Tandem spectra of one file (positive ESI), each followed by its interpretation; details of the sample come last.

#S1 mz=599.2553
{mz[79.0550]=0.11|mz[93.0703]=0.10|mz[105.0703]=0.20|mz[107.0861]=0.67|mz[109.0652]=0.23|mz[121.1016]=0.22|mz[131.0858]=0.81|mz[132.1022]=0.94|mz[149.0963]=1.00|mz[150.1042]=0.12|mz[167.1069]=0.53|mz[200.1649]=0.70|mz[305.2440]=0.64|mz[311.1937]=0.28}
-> By mass alone: 131.0858 C10H11+, 121.1016 C9H13+, 109.0652 C7H9O+, 107.0861 C8H11+, 105.0703 C8H9+, 93.0703 C7H9+, 79.0550 C6H7+. Candidate ion formulas, none certain: C38H35N2O5+, score 0.11. Retention 266 s.

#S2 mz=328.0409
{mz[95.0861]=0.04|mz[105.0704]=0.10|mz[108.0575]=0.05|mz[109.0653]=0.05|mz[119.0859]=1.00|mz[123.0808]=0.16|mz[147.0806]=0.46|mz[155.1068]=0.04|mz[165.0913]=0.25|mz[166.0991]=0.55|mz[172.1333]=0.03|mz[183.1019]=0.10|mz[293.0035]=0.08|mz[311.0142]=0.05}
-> By mass alone: 123.0808 C8H11O+, 119.0859 C9H11+, 109.0653 C7H9O+, 105.0704 C8H9+. Candidate ion formulas, none certain: C14H15ClNO4S+, score 0.35. Retention 257 s.

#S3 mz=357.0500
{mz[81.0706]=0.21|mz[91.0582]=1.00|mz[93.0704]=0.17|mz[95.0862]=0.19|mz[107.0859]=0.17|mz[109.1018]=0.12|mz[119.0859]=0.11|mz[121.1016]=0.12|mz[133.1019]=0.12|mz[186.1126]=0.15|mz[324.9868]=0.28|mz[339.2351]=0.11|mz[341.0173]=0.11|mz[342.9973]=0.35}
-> By mass alone: 133.1019 C10H13+, 121.1016 C9H13+, 119.0859 C9H11+, 109.1018 C8H13+, 107.0859 C8H11+, 95.0862 C7H11+, 93.0704 C7H9+, 81.0706 C6H9+. Retention 274 s.

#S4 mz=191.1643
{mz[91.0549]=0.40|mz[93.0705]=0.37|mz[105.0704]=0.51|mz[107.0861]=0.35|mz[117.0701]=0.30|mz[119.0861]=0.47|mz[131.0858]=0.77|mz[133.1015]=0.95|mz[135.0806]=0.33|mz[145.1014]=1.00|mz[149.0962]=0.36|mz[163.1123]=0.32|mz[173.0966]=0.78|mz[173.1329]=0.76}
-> Ion C10H23O3+, likely [M+H]+ of C10H22O3; structure open. Some main peaks are unassigned, so the spectrum may be mixed. Retention 260 s.

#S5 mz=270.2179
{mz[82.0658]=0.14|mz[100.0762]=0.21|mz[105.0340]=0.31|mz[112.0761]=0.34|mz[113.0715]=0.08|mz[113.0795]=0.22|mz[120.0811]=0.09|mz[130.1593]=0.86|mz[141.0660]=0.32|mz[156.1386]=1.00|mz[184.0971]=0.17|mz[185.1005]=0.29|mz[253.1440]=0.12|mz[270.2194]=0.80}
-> By mass alone: 141.0660 C6H9N2O2+, 130.1593 C8H20N+, 120.0811 C8H10N+, 113.0715 C5H9N2O+, 112.0761 C6H10NO+, 100.0762 C5H10NO+, 82.0658 C5H8N+. Candidate ion formulas, none certain: C14H28N3O2+, score 0.35. Retention 263 s.

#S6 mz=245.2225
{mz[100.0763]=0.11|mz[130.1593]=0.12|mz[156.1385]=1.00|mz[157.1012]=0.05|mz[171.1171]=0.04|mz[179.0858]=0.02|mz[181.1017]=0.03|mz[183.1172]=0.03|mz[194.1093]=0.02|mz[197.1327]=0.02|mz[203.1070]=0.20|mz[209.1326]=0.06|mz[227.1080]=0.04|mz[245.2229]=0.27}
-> Tentative composition C13H29N2O2+. Retention 270 s.
Assigned peaks: 100.0763: C5H10NO+ (C8H19NO lost); 130.1593: C8H20N+ (C5H9NO2 lost); 156.1385: C9H18NO+ (C4H11NO lost); 245.2229: C13H29N2O2+ (precursor)

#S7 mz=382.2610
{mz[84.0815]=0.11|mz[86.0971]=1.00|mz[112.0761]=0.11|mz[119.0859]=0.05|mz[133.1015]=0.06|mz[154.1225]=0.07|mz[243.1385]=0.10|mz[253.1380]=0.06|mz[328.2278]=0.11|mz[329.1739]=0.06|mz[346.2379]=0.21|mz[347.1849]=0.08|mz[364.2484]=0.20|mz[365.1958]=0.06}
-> By mass alone: 133.1015 C10H13+, 119.0859 C9H11+, 112.0761 C6H10NO+, 86.0971 C5H12N+, 84.0815 C5H10N+. Retention 268 s.

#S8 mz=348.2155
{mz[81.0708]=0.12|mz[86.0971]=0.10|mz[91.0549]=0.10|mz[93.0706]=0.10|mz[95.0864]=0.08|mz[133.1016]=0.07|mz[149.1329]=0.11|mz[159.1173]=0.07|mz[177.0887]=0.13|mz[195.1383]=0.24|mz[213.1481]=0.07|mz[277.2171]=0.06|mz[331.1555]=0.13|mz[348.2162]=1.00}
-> By mass alone: 159.1173 C12H15+, 149.1329 C11H17+, 133.1016 C10H13+, 95.0864 C7H11+, 93.0706 C7H9+, 91.0549 C7H7+, 86.0971 C5H12N+, 81.0708 C6H9+. Retention 274 s.

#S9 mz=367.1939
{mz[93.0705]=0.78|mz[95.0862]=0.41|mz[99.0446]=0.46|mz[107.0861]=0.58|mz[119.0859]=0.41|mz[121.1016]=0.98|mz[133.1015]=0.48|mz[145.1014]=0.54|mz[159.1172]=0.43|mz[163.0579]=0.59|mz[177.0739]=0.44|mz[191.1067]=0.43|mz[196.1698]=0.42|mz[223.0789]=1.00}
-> Tentative composition C20H31O4S+. Retention 264 s.
Assigned peaks: 93.0705: C7H9+; 95.0862: C7H11+; 99.0446: C5H7O2+; 107.0861: C8H11+; 119.0859: C9H11+; 121.1016: C9H13+; 133.1015: C10H13+; 145.1014: C11H13+; 159.1172: C12H15+; 163.0579: C10H11S+; 177.0739: C11H13S+ (C9H18O4 lost); 191.1067: C12H15O2+ (C8H16O2S lost); 223.0789: C12H15O2S+ (C8H16O2 lost)

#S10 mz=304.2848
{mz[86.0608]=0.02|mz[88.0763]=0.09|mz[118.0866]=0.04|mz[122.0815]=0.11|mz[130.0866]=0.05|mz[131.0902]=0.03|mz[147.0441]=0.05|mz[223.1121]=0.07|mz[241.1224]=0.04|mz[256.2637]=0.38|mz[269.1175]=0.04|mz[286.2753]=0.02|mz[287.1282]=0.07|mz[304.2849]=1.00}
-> [M+H]+ of C17H37NO3; a weak lead is N,N-bis(2-hydroxyethyl)tridecan-1-amine oxide, CCCCCCCCCCCCC[N+]([O-])(CCO)CCO or something close to it. Retention 271 s.
Assigned peaks: 86.0608: C4H8NO+; 88.0763: C4H10NO+; 118.0866: C5H12NO2+ (C12H26O lost); 122.0815: C4H12NO3+ (C13H26 lost); 130.0866: C6H12NO2+ (C11H26O lost); 256.2637: C16H34NO+ (CH4O2 lost); 286.2753: C17H36NO2+ (H2O lost); 304.2849: C17H38NO3+ (precursor)
Possible structures for C17H37NO3 [M+H]+ (probability): N,N-bis(2-hydroxyethyl)tridecan-1-amine oxide, CCCCCCCCCCCCC[N+]([O-])(CCO)CCO, p=62%; not listed, p=38%

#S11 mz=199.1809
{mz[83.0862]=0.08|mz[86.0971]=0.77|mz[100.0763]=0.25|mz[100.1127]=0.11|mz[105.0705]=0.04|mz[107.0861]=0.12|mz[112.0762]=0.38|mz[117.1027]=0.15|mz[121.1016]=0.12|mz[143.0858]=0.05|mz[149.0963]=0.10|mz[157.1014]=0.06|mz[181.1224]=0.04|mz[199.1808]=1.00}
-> Ion C11H23N2O+, likely [M+H]+ of C11H22N2O; structure open. Retention 275 s.
Assigned peaks: 83.0862: C6H11+ (C5H12N2O lost); 86.0971: C5H12N+ (C6H11NO lost); 100.0763: C5H10NO+ (C6H13N lost); 100.1127: C6H14N+ (C5H9NO lost); 105.0705: C8H9+ (C3H14N2O lost); 107.0861: C8H11+ (C3H12N2O lost); 112.0762: C6H10NO+ (C5H13N lost); 117.1027: C5H13N2O+ (C6H10 lost); 121.1016: C9H13+ (C2H10N2O lost); 199.1808: C11H23N2O+ (precursor)

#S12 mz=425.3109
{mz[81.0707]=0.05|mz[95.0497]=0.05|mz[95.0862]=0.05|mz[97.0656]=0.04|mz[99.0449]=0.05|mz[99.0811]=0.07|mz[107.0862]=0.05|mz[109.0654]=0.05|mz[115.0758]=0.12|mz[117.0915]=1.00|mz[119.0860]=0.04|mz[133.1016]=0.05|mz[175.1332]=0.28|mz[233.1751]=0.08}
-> Likely PPG (7), CC(O)COC(C)COC(C)COC(C)COC(C)COC(C)COC(C)CO or a close isomer (C21H44O8, [M+H]+). Likely class: Organooxygen compounds. Retention 254 s.
Assigned peaks: 81.0707: C6H9+; 95.0497: C6H7O+; 95.0862: C7H11+; 97.0656: C6H9O+; 99.0449: C5H7O2+; 99.0811: C6H11O+; 107.0862: C8H11+; 109.0654: C7H9O+; 115.0758: C6H11O2+; 117.0915: C6H13O2+; 119.0860: C9H11+; 133.1016: C10H13+; 175.1332: C9H19O3+; 233.1751: C12H25O4+ (C9H20O4 lost)
Possible structures for C21H44O8 [M+H]+ (probability): PPG (7), CC(O)COC(C)COC(C)COC(C)COC(C)COC(C)COC(C)CO, p=33%; OCCCOCCCOCCCOCCCOCCCOCCCOCCCO, p=5%; CC(O)COCC(C)OCC(C)OCC(C)OCC(C)OCC(C)OCC(C)O, p=4%; not listed, p=58%

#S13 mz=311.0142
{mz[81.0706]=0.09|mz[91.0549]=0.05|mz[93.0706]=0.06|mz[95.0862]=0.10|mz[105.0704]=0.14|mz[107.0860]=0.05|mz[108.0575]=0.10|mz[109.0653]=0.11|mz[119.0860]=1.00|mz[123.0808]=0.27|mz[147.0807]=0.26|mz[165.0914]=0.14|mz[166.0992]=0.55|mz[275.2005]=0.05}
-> By mass alone: 109.0653 C7H9O+, 107.0860 C8H11+, 105.0704 C8H9+, 95.0862 C7H11+, 93.0706 C7H9+, 81.0706 C6H9+. Retention 257 s.

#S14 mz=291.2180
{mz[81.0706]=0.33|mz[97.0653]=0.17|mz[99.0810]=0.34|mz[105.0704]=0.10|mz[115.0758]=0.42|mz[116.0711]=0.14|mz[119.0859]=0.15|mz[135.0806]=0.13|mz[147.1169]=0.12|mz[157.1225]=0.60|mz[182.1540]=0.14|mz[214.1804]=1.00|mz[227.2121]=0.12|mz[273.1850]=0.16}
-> By mass alone: 115.0758 C6H11O2+, 99.0810 C6H11O+, 81.0706 C6H9+. Retention 269 s.

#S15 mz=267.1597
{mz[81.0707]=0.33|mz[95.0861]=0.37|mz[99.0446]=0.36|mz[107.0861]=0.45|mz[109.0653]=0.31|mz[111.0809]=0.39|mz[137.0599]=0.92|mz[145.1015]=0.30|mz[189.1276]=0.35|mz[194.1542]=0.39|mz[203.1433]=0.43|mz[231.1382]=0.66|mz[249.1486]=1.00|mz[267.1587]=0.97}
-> Precursor loses 2 H2O to 231.1382, CH2O2 + H2O to 203.1433. By mass alone: 145.1015 C11H13+, 111.0809 C7H11O+, 109.0653 C7H9O+, 107.0861 C8H11+, 99.0446 C5H7O2+, 95.0861 C7H11+, 81.0707 C6H9+. Retention 264 s.

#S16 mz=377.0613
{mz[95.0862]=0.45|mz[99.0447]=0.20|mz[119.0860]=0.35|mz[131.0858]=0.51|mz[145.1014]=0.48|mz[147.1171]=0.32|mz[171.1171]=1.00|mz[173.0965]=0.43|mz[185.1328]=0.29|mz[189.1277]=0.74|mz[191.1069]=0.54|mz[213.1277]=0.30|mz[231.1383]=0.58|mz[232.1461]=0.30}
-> By mass alone: 171.1171 C13H15+, 147.1171 C11H15+, 145.1014 C11H13+, 131.0858 C10H11+, 119.0860 C9H11+, 99.0447 C5H7O2+, 95.0862 C7H11+. Retention 258 s.

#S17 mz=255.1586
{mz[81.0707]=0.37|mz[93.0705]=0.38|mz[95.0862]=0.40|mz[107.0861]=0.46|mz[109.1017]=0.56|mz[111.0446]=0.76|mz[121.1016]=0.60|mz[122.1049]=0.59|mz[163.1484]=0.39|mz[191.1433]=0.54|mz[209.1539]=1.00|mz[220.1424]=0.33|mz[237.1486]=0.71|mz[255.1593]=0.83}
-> Tentative composition C14H23O4+. Retention 275 s.
Assigned peaks: 81.0707: C6H9+ (C8H14O4 lost); 93.0705: C7H9+ (C7H14O4 lost); 95.0862: C7H11+ (C7H12O4 lost); 107.0861: C8H11+ (C6H12O4 lost); 109.1017: C8H13+ (C6H10O4 lost); 111.0446: C6H7O2+ (C8H16O2 lost); 121.1016: C9H13+ (C5H10O4 lost); 163.1484: C12H19+ (C2H4O4 lost); 191.1433: C13H19O+ (CH2O2 + H2O lost); 209.1539: C13H21O2+ (CH2O2 lost); 237.1486: C14H21O3+ (H2O lost); 255.1593: C14H23O4+ (precursor)

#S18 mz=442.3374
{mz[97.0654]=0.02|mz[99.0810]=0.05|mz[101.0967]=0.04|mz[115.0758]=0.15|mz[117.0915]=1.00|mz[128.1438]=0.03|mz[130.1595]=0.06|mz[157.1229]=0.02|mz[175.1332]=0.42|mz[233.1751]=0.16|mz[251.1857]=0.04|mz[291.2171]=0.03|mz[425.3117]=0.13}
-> [M+NH4]+ of C21H44O8; best candidate, uncertain: PPG (7), CC(O)COC(C)COC(C)COC(C)COC(C)COC(C)COC(C)CO. Retention 256 s.
Assigned peaks: 99.0810: C6H11O+; 101.0967: C6H13O+; 115.0758: C6H11O2+; 117.0915: C6H13O2+; 175.1332: C9H19O3+; 233.1751: C12H25O4+; 425.3117: C21H45O8+ (NH3 lost)
Possible structures for C21H44O8 [M+NH4]+ (probability): PPG (7), CC(O)COC(C)COC(C)COC(C)COC(C)COC(C)COC(C)CO, p=68%; CC(O)COCC(C)OCC(C)OCC(C)OCC(C)OCC(C)OCC(C)O, p=4%; not listed, p=28%

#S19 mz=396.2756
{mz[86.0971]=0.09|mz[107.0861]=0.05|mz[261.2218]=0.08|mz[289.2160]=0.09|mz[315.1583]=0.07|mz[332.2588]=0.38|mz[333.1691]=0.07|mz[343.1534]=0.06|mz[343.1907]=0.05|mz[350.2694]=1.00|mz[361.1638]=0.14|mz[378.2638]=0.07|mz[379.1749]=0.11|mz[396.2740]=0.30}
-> Tentative composition C22H38NO5+. A better scan would help confirm this. Retention 255 s.
Assigned peaks: 107.0861: C8H11+; 261.2218: C18H29O+ (C4H9NO4 lost); 332.2588: C21H34NO2+ (CH2O2 + H2O lost); 350.2694: C21H36NO3+ (CH2O2 lost); 396.2740: C22H38NO5+ (precursor)

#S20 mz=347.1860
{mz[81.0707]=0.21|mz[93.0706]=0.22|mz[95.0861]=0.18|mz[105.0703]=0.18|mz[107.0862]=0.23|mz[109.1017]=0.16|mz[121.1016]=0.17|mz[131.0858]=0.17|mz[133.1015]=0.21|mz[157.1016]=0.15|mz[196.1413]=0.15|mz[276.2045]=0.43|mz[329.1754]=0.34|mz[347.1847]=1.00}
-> By mass alone: 157.1016 C12H13+, 133.1015 C10H13+, 131.0858 C10H11+, 121.1016 C9H13+, 109.1017 C8H13+, 107.0862 C8H11+, 105.0703 C8H9+, 95.0861 C7H11+, 93.0706 C7H9+, 81.0707 C6H9+. Retention 254 s.

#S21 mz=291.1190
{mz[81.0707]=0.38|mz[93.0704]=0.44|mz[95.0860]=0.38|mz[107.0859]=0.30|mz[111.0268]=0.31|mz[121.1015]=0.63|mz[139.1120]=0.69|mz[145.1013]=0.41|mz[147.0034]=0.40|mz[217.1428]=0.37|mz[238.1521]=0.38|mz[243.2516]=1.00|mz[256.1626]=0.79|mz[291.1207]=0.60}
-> Tentative composition C11H19N2O7+. The call may need more than this one scan. Retention 259 s.
Assigned peaks: 81.0707: C6H9+; 93.0704: C7H9+ (C4H10N2O7 lost); 95.0860: C7H11+ (C4H8N2O7 lost); 107.0859: C8H11+ (C3H8N2O7 lost); 121.1015: C9H13+ (C2H6N2O7 lost); 139.1120: C9H15O+ (C2H4N2O6 lost); 147.0034: C3H3N2O5+ (C8H16O2 lost); 291.1207: C11H19N2O7+ (precursor)
Possible structures (probability): Chrysopine, NC(=O)CCC1NCC2(OCC(O)C(O)C2O)OC1=O as [M+H]+, p=11%; NC(=O)CCC(NCC(=O)C(O)C(O)C(O)CO)C(=O)O as [M+H-H2O]+, p=10%; not listed, p=79%

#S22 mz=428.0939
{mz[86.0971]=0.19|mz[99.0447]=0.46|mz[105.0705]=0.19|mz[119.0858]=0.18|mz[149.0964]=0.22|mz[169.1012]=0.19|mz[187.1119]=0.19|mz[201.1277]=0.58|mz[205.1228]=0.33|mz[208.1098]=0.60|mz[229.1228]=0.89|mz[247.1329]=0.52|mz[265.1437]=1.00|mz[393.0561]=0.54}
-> By mass alone: 119.0858 C9H11+, 105.0705 C8H9+, 99.0447 C5H7O2+, 86.0971 C5H12N+. Retention 253 s.

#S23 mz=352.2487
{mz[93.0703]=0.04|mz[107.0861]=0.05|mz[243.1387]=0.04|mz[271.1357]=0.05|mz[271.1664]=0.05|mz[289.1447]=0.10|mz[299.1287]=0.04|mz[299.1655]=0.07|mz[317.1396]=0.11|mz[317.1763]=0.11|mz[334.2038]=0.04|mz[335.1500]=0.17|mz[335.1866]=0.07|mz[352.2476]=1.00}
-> By mass alone: 107.0861 C8H11+, 93.0703 C7H9+. Retention 252 s.

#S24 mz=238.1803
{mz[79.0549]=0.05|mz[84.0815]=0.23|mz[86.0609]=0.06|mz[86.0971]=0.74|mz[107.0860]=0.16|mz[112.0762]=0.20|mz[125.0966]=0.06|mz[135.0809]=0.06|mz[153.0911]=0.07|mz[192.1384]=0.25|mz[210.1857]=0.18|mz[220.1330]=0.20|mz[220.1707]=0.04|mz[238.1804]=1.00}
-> Ion C14H24NO2+, likely [M+H]+ of C14H23NO2; structure open. Retention 260 s.
Assigned peaks: 79.0549: C6H7+ (C8H17NO2 lost); 84.0815: C5H10N+ (C9H14O2 lost); 86.0609: C4H8NO+ (C10H16O lost); 86.0971: C5H12N+ (C9H12O2 lost); 107.0860: C8H11+ (C6H13NO2 lost); 112.0762: C6H10NO+ (C8H14O lost); 125.0966: C8H13O+ (C6H11NO lost); 135.0809: C9H11O+ (C5H13NO lost); 153.0911: C9H13O2+ (C5H11N lost); 192.1384: C12H18NO+ (C2H6O lost); 210.1857: C13H24NO+ (CO lost); 220.1707: C14H22NO+ (H2O lost); 238.1804: C14H24NO2+ (precursor)

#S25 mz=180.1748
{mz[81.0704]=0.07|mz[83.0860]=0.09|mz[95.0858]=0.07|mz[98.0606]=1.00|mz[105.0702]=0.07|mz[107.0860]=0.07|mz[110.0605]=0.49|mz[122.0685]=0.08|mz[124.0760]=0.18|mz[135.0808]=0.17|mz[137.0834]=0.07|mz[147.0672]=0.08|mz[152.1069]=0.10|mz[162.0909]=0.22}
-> Tentative composition C12H22N+. Possibly formed in the source. Retention 262 s.

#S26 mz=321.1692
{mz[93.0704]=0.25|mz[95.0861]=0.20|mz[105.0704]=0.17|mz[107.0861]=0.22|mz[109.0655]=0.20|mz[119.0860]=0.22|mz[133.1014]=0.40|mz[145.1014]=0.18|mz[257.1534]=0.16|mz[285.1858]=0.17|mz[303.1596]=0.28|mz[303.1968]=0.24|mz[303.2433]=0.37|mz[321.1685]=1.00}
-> Precursor loses H2O to 303.1596, CH2O2 + H2O to 257.1534. By mass alone: 145.1014 C11H13+, 133.1014 C10H13+, 119.0860 C9H11+, 109.0655 C7H9O+, 107.0861 C8H11+, 105.0704 C8H9+, 95.0861 C7H11+, 93.0704 C7H9+. Retention 270 s.

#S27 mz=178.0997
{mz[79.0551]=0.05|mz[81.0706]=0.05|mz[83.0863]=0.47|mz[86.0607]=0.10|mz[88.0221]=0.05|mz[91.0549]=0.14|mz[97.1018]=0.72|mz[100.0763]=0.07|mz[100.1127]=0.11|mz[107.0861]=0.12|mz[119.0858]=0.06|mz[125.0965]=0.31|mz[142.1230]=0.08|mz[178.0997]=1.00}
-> [M+H]+ of C8H16ClNO; best candidate, uncertain: 8-chlorooctanamide, NC(=O)CCCCCCCCl. Retention 250 s.
Assigned peaks: 79.0551: C6H7+ (C2H10ClNO lost); 81.0706: C6H9+ (C2H8ClNO lost); 83.0863: C6H11+ (C2H6ClNO lost); 86.0607: C4H8NO+ (C4H9Cl lost); 97.1018: C7H13+ (CH4ClNO lost); 100.0763: C5H10NO+ (C3H7Cl lost); 100.1127: C6H14N+ (C2H3ClO lost); 142.1230: C8H16NO+ (HCl lost); 178.0997: C8H17ClNO+ (precursor)
Possible structures for C8H16ClNO [M+H]+ (probability): 8-chlorooctanamide, NC(=O)CCCCCCCCl, p=64%; not listed, p=36%

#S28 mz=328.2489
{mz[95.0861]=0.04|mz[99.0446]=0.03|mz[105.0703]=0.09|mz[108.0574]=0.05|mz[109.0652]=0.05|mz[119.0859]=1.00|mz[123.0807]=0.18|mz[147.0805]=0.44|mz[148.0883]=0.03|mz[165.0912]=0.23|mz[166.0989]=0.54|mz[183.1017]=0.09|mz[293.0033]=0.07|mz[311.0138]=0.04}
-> Tentative composition C18H34NO4+. Retention 255 s.
Assigned peaks: 95.0861: C7H11+; 105.0703: C8H9+; 109.0652: C7H9O+; 119.0859: C9H11+; 123.0807: C8H11O+; 147.0805: C10H11O+ (C8H23NO3 lost); 165.0912: C10H13O2+ (C8H21NO2 lost); 166.0989: C10H14O2+•; 183.1017: C10H15O3+ (C8H19NO lost)

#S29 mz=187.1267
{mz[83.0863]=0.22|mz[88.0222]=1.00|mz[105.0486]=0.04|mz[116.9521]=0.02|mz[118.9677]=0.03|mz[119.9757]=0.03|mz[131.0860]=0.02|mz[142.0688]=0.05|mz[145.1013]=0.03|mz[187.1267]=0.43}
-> [M+H]+ of C9H18N2S, probably 3-cyclohexyl-1,1-dimethylthiourea, CN(C)C(=S)NC1CCCCC1. Retention 272 s.
Assigned peaks: 83.0863: C6H11+ (*C1CCCCC1); 88.0222: C3H6NS+ (C6H13N lost); 142.0688: C7H12NS+ (C2H7N lost); 187.1267: C9H19N2S+ (precursor)
Possible structures for C9H18N2S [M+H]+ (probability): 3-cyclohexyl-1,1-dimethylthiourea, CN(C)C(=S)NC1CCCCC1, p=74%; not listed, p=26%

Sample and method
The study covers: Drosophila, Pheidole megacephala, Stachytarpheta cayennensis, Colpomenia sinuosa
Mass spectrometer: Q Exactive
Preparation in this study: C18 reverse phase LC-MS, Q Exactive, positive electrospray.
This injection: material: seawater dissolved organic matter; method: C18 reverse phase, positive mode, Q Exactive; latitude and longitude as deposited: 21.64 N, 158.07 W; extract: methanol (100%)
Study: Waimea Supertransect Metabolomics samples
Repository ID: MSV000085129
